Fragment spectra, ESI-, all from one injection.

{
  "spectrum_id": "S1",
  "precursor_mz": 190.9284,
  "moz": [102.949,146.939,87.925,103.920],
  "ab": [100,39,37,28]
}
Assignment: Likely inorganic or metal-containing ion.

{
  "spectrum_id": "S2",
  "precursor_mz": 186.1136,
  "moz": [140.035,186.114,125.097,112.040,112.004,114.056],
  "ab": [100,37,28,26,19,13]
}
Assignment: Tentative composition C9H16NO3-.

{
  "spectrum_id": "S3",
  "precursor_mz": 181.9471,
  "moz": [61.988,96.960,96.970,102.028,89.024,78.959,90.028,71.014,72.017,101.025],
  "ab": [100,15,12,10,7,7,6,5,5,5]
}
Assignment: Probably not a sample metabolite as such: salt cluster ion, H2NO7PNa-.

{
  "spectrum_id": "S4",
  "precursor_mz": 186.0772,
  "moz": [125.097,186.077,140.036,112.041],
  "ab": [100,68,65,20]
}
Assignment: Tentative composition C8H12NO4-.

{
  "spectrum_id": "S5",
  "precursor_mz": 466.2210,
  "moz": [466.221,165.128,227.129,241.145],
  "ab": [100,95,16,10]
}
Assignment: Tentatively the lipid LPC 12:2;O2 (C20H38NO9P, [M-H]-). This scan alone may not settle the call.
Peak formulas, by exact mass: 466.221 C20H37NO9P- (precursor); 241.145 C13H21O4-; 227.129 C12H19O4-; 165.128 C11H17O-

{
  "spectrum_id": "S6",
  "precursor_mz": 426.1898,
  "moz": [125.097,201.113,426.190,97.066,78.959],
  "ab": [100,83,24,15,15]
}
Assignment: Tentatively the lipid LPC 9:1;O2 (C17H34NO9P, [M-H]-).
Peak formulas, by exact mass: 426.190 C17H33NO9P- (precursor); 201.113 C10H17O4-; 125.097 C8H13O-; 97.066 C6H9O-; 78.959 O3P-

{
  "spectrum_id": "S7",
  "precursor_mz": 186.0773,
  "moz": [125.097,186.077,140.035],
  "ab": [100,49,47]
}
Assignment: Tentative composition C8H12NO4-.

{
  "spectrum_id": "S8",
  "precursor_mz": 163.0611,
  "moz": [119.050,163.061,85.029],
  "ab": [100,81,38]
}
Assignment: Composition C6H11O5-; not identified further.

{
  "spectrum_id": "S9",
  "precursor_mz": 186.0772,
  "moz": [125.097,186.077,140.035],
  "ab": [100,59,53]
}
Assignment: Tentative composition C8H12NO4-.

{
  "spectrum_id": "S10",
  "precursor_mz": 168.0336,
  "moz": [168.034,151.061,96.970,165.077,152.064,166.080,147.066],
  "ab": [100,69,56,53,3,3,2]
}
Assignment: Composition C4H10NO4S-; not identified further. This scan alone may not settle the call. Much of the strong signal is not assigned to this ion.

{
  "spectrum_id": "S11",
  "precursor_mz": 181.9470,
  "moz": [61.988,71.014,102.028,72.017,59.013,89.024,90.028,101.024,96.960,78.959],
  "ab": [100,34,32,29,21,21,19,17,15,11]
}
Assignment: Probably not a sample metabolite as such: salt cluster ion, H2NO7PNa-.

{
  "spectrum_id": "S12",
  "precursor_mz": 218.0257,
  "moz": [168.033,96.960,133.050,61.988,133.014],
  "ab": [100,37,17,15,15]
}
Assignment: Ranked ion formulas (unconfirmed): C4H13NO5PS- (85% of fragment height).

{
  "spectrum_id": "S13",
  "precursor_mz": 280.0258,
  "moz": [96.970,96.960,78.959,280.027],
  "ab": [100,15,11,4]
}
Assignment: Likely inorganic or metal-containing ion.

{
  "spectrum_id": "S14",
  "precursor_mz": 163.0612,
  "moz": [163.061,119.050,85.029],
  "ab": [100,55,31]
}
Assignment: Composition C6H11O5-; not identified further.

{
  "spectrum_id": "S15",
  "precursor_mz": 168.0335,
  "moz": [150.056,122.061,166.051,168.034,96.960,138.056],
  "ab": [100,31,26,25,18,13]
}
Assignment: Composition C4H10NO4S-; not identified further. This scan alone may not settle the call. Much of the strong signal is not assigned to this ion.

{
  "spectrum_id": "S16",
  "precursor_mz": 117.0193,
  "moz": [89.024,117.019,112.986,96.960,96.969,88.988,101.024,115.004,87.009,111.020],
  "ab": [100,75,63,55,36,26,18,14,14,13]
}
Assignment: Composition C4H5O4-; not identified further.

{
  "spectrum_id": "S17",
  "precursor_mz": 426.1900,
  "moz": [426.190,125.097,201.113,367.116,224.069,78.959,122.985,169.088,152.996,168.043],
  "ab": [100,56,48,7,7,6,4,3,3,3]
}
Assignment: Tentatively the lipid LPC 9:1;O2 (C17H34NO9P, [M-H]-).
Peak formulas, by exact mass: 426.190 C17H33NO9P- (precursor); 367.116 C14H24O9P- loss of C3H9N; 224.069 C7H15NO5P-; 201.113 C10H17O4-; 169.088 C9H13O3-; 168.043 C4H11NO4P-; 152.996 C3H6O5P-; 125.097 C8H13O-; 122.985 C2H4O4P-; 78.959 O3P-

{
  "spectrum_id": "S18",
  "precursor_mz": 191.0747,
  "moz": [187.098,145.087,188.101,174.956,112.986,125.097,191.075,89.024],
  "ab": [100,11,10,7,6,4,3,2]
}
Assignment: Composition C8H15O3S-; not identified further. This scan alone may not settle the call. Much of the strong signal is not assigned to this ion.

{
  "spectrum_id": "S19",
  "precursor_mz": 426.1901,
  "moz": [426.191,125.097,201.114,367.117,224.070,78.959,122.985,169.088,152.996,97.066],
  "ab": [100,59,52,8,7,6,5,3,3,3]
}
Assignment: Tentatively the lipid LPC 9:1;O2 (C17H34NO9P, [M-H]-).
Peak formulas, by exact mass: 426.191 C17H33NO9P- (precursor); 367.117 C14H24O9P- loss of C3H9N; 224.070 C7H15NO5P-; 201.114 C10H17O4-; 169.088 C9H13O3-; 152.996 C3H6O5P-; 125.097 C8H13O-; 122.985 C2H4O4P-; 97.066 C6H9O-; 78.959 O3P-

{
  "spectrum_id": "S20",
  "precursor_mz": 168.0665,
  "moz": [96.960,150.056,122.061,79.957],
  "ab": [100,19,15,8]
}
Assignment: Composition C8H10NO3-; not identified further. This scan alone may not settle the call. Much of the strong signal is not assigned to this ion.

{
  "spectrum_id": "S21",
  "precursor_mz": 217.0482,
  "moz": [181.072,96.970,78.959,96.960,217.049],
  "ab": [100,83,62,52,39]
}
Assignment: [M+Cl]- of C6H14O6; probably Mannitol, OCC(O)C(O)C(O)C(O)CO or a near isomer.
Structure candidates for C6H14O6 [M+Cl]-, most likely first: 0.80 Mannitol, OCC(O)C(O)C(O)C(O)CO; 0.20 something else
Peak formulas, by exact mass: 217.049 C6H14ClO6- (precursor); 181.072 C6H13O6- loss of HCl; 96.970 CH2ClO3-; 78.959 CClO2-

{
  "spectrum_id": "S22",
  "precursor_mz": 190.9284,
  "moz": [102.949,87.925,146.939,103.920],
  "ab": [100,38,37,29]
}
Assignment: Likely inorganic or metal-containing ion.

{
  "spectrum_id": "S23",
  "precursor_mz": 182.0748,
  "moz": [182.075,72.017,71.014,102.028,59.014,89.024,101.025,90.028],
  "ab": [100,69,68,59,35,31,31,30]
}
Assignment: Composition C6H13O6-; not identified further. What was isolated is the M+1 isotope of that ion.

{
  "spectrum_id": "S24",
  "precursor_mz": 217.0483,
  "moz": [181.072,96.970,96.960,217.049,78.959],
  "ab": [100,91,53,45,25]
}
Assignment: [M+Cl]- of C6H14O6; probably Mannitol, OCC(O)C(O)C(O)C(O)CO or a near isomer.
Structure candidates for C6H14O6 [M+Cl]-, most likely first: 0.80 Mannitol, OCC(O)C(O)C(O)C(O)CO; 0.20 something else
Peak formulas, by exact mass: 217.049 C6H14ClO6- (precursor); 181.072 C6H13O6- loss of HCl; 96.970 CH2ClO3-; 78.959 CClO2-

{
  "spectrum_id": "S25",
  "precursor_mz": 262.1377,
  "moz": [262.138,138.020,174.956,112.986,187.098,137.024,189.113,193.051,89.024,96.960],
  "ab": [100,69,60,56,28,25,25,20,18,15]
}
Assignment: Composition C12H21O6-; not identified further. What was isolated is the M+1 isotope of that ion.

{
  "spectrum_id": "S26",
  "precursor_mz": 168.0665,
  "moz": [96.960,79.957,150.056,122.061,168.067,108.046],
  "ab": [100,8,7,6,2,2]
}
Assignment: Composition C8H10NO3-; not identified further. Much of the strong signal is not assigned to this ion.

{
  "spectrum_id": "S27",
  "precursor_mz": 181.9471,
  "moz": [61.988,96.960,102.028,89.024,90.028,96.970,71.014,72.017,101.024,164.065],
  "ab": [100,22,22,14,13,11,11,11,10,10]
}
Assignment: Probably not a sample metabolite as such: salt cluster ion, H2NO7PNa-.

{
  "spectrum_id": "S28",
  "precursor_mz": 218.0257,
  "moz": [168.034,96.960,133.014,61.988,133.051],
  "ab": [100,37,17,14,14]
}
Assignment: Ranked ion formulas (unconfirmed): C4H13NO5PS- (86% of fragment height).

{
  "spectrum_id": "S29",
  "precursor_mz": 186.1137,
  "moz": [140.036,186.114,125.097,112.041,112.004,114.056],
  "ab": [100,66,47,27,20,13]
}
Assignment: Tentative composition C9H16NO3-.

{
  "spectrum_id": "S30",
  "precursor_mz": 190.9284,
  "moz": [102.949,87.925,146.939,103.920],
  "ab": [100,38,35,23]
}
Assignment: Likely inorganic or metal-containing ion.

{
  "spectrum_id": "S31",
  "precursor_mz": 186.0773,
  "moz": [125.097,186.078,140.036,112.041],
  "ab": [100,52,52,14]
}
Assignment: Tentative composition C8H12NO4-.

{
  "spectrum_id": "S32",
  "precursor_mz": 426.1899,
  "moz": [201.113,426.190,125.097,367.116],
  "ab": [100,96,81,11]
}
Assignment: Tentatively the lipid LPC 9:1;O2 (C17H34NO9P, [M-H]-).
Peak formulas, by exact mass: 426.190 C17H33NO9P- (precursor); 367.116 C14H24O9P- loss of C3H9N; 201.113 C10H17O4-; 125.097 C8H13O-

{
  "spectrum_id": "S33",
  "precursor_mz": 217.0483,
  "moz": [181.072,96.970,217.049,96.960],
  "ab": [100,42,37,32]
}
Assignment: [M+Cl]- of C6H14O6; probably Mannitol, OCC(O)C(O)C(O)C(O)CO or a near isomer.
Structure candidates for C6H14O6 [M+Cl]-, most likely first: 0.78 Mannitol, OCC(O)C(O)C(O)C(O)CO; 0.22 something else
Peak formulas, by exact mass: 217.049 C6H14ClO6- (precursor); 181.072 C6H13O6- loss of HCl; 96.970 CH2ClO3-

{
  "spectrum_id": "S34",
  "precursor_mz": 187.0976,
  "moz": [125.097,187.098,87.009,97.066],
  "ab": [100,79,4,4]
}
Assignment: Tentatively Azelaic acid, O=C(O)CCCCCCCC(=O)O or a related isomer (C9H16O4, [M-H]-).
Structure candidates for C9H16O4 [M-H]-, most likely first: 0.49 Azelaic acid, O=C(O)CCCCCCCC(=O)O; 0.51 something else
Peak formulas, by exact mass: 187.098 C9H15O4- (precursor); 125.097 C8H13O- loss of CH2O3; 97.066 C6H9O- loss of C3H6O3; 87.009 C3H3O3-
